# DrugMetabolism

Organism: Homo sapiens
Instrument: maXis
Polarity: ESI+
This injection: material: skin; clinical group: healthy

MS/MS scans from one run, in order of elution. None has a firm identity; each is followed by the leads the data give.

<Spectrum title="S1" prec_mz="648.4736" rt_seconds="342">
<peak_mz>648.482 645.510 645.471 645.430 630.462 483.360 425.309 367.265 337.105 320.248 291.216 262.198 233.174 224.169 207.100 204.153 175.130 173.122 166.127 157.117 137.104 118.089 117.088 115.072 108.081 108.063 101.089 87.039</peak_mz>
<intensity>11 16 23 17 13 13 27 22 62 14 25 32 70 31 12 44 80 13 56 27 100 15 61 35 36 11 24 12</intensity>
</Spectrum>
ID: Losses from the precursor: H2O to 630.462. Low-mass fragments fit 108.081 C7H10N+. No confident formula. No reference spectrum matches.

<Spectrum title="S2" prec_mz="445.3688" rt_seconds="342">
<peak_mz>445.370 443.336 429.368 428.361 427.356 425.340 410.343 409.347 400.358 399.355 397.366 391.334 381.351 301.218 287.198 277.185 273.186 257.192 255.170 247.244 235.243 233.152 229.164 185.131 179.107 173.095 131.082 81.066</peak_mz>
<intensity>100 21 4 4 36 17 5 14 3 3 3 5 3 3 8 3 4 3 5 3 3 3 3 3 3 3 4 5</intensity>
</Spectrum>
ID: Best ion formula, uncertain: C29H49O3+. Confidence 0.82.
Peaks:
  173.095 C12H13O+
  179.107 C11H15O2+
  185.131 C14H17+
  233.152 C15H21O2+
  235.243 C17H31+
  273.186 C18H25O2+
  287.198 C19H27O2+
  301.218 C20H29O2+
  381.351 C28H45+
  391.334 C29H43+
  409.347 C29H45O+
  427.356 C29H47O2+
  445.370 C29H49O3+ (precursor)
Chance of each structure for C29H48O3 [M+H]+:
  CCC(CCC(C)C1CCC2C3C(O)C=C4CC(O)CC(=O)C4(C)C3CCC12C)C(C)C: 10%
  3b,5-dihydroxy-5a-stigmast-7-en-6-one, CCC(CCC(C)C1CCC2C3=CC(=O)C4(O)CC(O)CCC4(C)C3CCC21C)C(C)C: 5%
  something else: 85%

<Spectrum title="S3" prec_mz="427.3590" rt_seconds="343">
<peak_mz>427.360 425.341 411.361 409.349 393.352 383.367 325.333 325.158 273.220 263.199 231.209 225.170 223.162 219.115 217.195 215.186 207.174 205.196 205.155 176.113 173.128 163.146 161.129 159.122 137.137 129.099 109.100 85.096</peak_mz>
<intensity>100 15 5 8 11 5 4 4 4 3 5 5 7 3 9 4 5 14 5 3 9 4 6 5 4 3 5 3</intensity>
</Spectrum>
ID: Best ion formula, uncertain: C29H47O2+.
